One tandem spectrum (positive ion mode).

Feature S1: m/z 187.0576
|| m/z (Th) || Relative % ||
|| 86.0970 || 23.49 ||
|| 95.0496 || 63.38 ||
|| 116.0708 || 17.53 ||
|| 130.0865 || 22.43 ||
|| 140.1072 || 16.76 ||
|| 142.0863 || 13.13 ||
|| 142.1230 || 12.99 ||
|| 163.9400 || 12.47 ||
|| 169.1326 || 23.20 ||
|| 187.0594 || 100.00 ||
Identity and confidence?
Formula: undetermined. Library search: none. tR 1.4 min.

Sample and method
Source given for the study: environmental samples
Instrument: Q Exactive
Preparation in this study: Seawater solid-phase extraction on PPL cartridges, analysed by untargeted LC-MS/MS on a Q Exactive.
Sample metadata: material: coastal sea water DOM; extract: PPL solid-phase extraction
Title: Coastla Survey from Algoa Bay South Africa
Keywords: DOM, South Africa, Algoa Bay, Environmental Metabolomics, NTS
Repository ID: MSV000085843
